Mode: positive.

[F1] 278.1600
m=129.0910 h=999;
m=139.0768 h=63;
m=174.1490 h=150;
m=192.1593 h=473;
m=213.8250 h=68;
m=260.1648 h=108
Neutral losses: C3H2O3 to 192.1593. Tentative formulas, best first: C12H24NO6+ (71% of fragment height). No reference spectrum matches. Retention 4.4 min.

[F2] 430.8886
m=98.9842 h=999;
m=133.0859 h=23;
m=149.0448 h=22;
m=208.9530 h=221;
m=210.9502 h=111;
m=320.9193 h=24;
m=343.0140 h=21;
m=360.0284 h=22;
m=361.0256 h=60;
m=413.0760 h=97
Reads as inorganic or metal-containing ion. Retention 3.7 min.

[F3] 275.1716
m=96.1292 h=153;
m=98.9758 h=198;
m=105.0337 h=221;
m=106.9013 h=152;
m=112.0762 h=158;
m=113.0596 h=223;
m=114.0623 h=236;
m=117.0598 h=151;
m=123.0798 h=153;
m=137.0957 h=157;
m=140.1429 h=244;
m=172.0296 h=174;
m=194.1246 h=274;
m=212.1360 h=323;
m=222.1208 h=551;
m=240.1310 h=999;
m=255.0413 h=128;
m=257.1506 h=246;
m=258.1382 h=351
Small ions: 140.1429 C9H18N+, 112.0762 C6H10NO+. No confident formula. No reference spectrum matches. Retention 4.2 min.

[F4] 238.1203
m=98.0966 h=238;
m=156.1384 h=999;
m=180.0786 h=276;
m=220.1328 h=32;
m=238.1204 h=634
Small ions: 156.1384 C9H18NO+, 98.0966 C6H12N+. Tentative formulas, best first: C9H21NO4P+ (92% of fragment height). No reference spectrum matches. Retention 4.9 min.

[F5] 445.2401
m=122.0711 h=35;
m=123.0415 h=330 "C5H8NaO2+";
m=125.0203 h=29;
m=137.0572 h=242 "C6H10NaO2+";
m=138.0651 h=70;
m=139.0730 h=145 "C6H12NaO2+";
m=140.0807 h=66;
m=149.0450 h=81 "C5H9O5+";
m=151.0728 h=55 "C7H12NaO2+";
m=155.0670 h=27;
m=167.0534 h=27;
m=167.1045 h=43 "C8H16NaO2+";
m=179.1038 h=66 "C9H16NaO2+";
m=181.0834 h=894 "C8H14NaO3+";
m=183.0626 h=253 "C7H12NaO4+";
m=193.1197 h=46 "C10H18NaO2+";
m=195.0989 h=999 "C9H16NaO3+";
m=197.0782 h=152 "C8H14NaO4+";
m=197.1142 h=57 "C9H18NaO3+";
m=209.0775 h=29;
m=225.0425 h=31;
m=235.1304 h=50 "C12H20NaO3+";
m=237.1107 h=52;
m=237.1460 h=203 "C12H22NaO3+";
m=239.1253 h=457 "C11H20NaO4+";
m=253.1409 h=862 "C12H22NaO4+ (C8H16O5 lost)";
m=255.1198 h=126 "C11H20NaO5+ (C9H18O4 lost)";
m=295.1521 h=43 "C14H24NaO5+ (C6H14O4 lost)";
m=297.1670 h=193 "C14H26NaO5+ (C6H12O4 lost)";
m=311.1826 h=147 "C15H28NaO5+ (C5H10O4 lost)";
m=313.1618 h=435 "C14H26NaO6+ (C6H12O3 lost)";
m=341.0160 h=50;
m=353.1924 h=45 "C17H30NaO6+ (C3H8O3 lost)";
m=359.0278 h=119;
m=371.2037 h=408 "C17H32NaO7+ (C3H6O2 lost)";
m=445.2405 h=280 "C20H38NaO9+ precursor"
Ion formula probably C20H38NaO9+. Retention 4.9 min.

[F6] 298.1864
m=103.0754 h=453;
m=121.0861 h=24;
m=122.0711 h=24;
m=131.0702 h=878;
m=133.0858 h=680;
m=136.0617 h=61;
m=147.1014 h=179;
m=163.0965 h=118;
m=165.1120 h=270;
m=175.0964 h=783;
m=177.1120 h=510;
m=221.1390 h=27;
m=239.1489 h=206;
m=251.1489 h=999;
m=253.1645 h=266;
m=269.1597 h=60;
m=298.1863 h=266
Neutral losses: CH3NO to 253.1645. Tentative formulas, best first: C12H28NO7+ (84% of fragment height). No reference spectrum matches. Retention 4.2 min.

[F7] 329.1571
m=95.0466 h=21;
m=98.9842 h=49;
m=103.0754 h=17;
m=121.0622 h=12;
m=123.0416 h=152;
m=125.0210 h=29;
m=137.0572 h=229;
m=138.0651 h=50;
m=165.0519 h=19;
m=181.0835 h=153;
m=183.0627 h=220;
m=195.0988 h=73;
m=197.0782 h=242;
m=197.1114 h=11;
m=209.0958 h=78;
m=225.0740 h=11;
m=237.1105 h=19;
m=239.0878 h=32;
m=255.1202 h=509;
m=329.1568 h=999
Tentative formulas, best first: C14H26NaO7+ (93% of fragment height). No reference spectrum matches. Retention 4.2 min.

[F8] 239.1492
m=105.0337 h=26;
m=123.1170 h=66 "C9H15+ (CH8O6 lost)";
m=133.0860 h=999 "C6H13O3+ (C4H10O3 lost)";
m=151.0966 h=94 "C6H15O4+ (C4H8O2 lost)";
m=166.0864 h=52;
m=177.1123 h=128 "C8H17O4+ (C2H6O2 lost)";
m=195.1229 h=84 "C8H19O5+ (C2H4O lost)";
m=239.1490 h=220 "C10H23O6+ precursor"
Tentatively pentaethylene glycol, OCCOCCOCCOCCOCCO (C10H22O6, [M+H]+). Retention 3.7 min.
Ranked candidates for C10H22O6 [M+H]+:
- pentaethylene glycol, OCCOCCOCCOCCOCCO (0.70)
- none of these (0.30)

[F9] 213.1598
m=95.0857 h=24 "C7H11+ (C4H10N2O2 lost)";
m=96.0809 h=114 "C6H10N+ (C5H11NO2 lost)";
m=97.0763 h=9;
m=98.0965 h=342 "C6H12N+ (C5H9NO2 lost)";
m=111.0807 h=10;
m=112.1122 h=95 "C7H14N+ (C4H7NO2 lost)";
m=114.0914 h=52 "C6H12NO+ (C5H9NO lost)";
m=138.1277 h=465 "C9H16N+ (C2H5NO2 lost)";
m=139.1228 h=9;
m=140.1433 h=27 "C9H18N+ (C2H3NO2 lost)";
m=153.0917 h=11;
m=153.1386 h=322 "C9H17N2+ (C2H4O2 lost)";
m=156.1019 h=37 "C8H14NO2+ (C3H7N lost)";
m=177.0911 h=21;
m=195.1014 h=15;
m=213.1598 h=999 "C11H21N2O2+ precursor"
Ion formula probably C11H21N2O2+. Retention 4.0 min.

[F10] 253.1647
m=103.0755 h=999 "C5H11O2+ (C6H14O4 lost)";
m=123.1169 h=23;
m=133.0860 h=445 "C6H13O3+ (C5H12O3 lost)";
m=147.1016 h=183 "C7H15O3+ (C4H10O3 lost)";
m=165.1119 h=23;
m=177.1122 h=61 "C8H17O4+ (C3H8O2 lost)";
m=180.1020 h=20;
m=209.1384 h=34;
m=253.1642 h=99 "C11H25O6+ precursor"
Tentatively 2,5,8,11,14-Pentaoxahexadecan-16-ol, COCCOCCOCCOCCOCCO (C11H24O6, [M+H]+). Retention 3.8 min.
Ranked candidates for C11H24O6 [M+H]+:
- 2,5,8,11,14-Pentaoxahexadecan-16-ol, COCCOCCOCCOCCOCCO (0.60)
- none of these (0.40)

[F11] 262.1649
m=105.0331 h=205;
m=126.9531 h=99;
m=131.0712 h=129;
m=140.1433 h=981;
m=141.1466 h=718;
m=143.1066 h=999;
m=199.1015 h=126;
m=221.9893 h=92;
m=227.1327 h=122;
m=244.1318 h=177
Small ions: 140.1433 C9H18N+, 131.0712 C6H11O3+. No confident formula. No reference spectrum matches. Retention 4.6 min.

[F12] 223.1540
m=105.0335 h=35;
m=117.0910 h=999 "C6H13O2+ (C4H10O3 lost)";
m=123.0803 h=41 "C8H11O+ (C2H12O4 lost)";
m=133.0858 h=414 "C6H13O3+ (C4H10O2 lost)";
m=135.1014 h=45 "C6H15O3+ (C4H8O2 lost)";
m=145.0648 h=63;
m=149.0964 h=27;
m=161.1171 h=40 "C8H17O3+ (C2H6O2 lost)";
m=163.1115 h=23;
m=177.1120 h=56 "C8H17O4+ (C2H6O lost)";
m=177.1271 h=35;
m=179.1277 h=59 "C8H19O4+ (C2H4O lost)";
m=205.1214 h=29;
m=223.1563 h=224 "C10H23O5+ precursor"
Tentatively 3,6,9,12-Tetraoxatetradecan-1-ol, CCOCCOCCOCCOCCO (C10H22O5, [M+H]+). Class: Organooxygen compounds. Retention 3.9 min.
Ranked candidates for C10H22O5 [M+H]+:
- 3,6,9,12-Tetraoxatetradecan-1-ol, CCOCCOCCOCCOCCO (0.68)
- none of these (0.32)

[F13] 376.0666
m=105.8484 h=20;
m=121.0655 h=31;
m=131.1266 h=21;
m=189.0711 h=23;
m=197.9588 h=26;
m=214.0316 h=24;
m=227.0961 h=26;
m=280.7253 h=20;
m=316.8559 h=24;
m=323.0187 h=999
Tentative formulas, best first: C12H19NNaO9S+ (71% of fragment height). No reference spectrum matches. Retention 3.7 min.

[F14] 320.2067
m=91.8617 h=57;
m=97.0649 h=268 "C6H9O+";
m=97.1241 h=58;
m=99.0437 h=163 "C5H7O2+";
m=99.0805 h=116 "C6H11O+";
m=101.0600 h=173 "C5H9O2+";
m=105.9736 h=50;
m=107.0855 h=111 "C8H11+";
m=113.0598 h=999 "C6H9O2+";
m=123.0799 h=139 "C8H11O+ (C7H19NO5 lost)";
m=125.0936 h=53;
m=127.0751 h=357 "C7H11O2+ (C8H19NO4 lost)";
m=139.0755 h=87 "C8H11O2+ (C7H19NO4 lost)";
m=139.1111 h=67 "C9H15O+ (C6H15NO5 lost)";
m=155.1064 h=53 "C9H15O2+ (C6H15NO4 lost)";
m=157.0863 h=89 "C8H13O3+ (C7H17NO3 lost)"
C15H30NO6+; most likely C15H26O6 as [M+NH4]+. No structure assigned. Retention 4.7 min.
Ranked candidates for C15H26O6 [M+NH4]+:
- CC1(C)OCC(C2OC(C)(C)OC2C2COC(C)(C)O2)O1 (0.10)
- none of these (0.90)

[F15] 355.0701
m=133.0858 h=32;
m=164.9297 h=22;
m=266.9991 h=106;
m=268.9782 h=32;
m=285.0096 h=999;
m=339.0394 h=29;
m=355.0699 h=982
Reads as siloxane background ion. Retention 3.7 min.

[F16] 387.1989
m=95.0466 h=13;
m=103.0754 h=8;
m=123.0416 h=104 "C5H8NaO2+";
m=125.0214 h=14;
m=137.0573 h=76 "C6H10NaO2+";
m=138.0653 h=41;
m=139.0727 h=20 "C6H12NaO2+";
m=151.0735 h=11;
m=152.0809 h=12;
m=165.0522 h=13;
m=179.1046 h=15 "C9H16NaO2+";
m=181.0835 h=221 "C8H14NaO3+";
m=183.0627 h=270 "C7H12NaO4+";
m=187.1440 h=15;
m=195.0990 h=312 "C9H16NaO3+ (C8H16O5 lost)";
m=197.0779 h=40 "C8H14NaO4+ (C9H18O4 lost)";
m=237.1096 h=12;
m=237.1455 h=10;
m=239.1255 h=53 "C11H20NaO4+ (C6H12O4 lost)";
m=253.1412 h=72 "C12H22NaO4+ (C5H10O4 lost)";
m=255.1202 h=364 "C11H20NaO5+ (C6H12O3 lost)";
m=295.1512 h=10;
m=297.1307 h=13;
m=313.1623 h=249 "C14H26NaO6+ (C3H6O2 lost)";
m=357.1507 h=12;
m=369.0487 h=9;
m=387.1989 h=999 "C17H32NaO8+ precursor"
C17H32NaO8+; most likely C17H32O8 as [M+Na]+. No structure assigned. Retention 4.5 min.

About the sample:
Source: Homo sapiens
Acquired on: LTQ Orbitrap Velos
Extract: MPLEx chloroform/methanol, lipid phase
Treatment: icMERS-CoV infection
Material: primary human airway epithelial cells
Method: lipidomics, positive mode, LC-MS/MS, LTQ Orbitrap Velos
Time: 12 h
Project: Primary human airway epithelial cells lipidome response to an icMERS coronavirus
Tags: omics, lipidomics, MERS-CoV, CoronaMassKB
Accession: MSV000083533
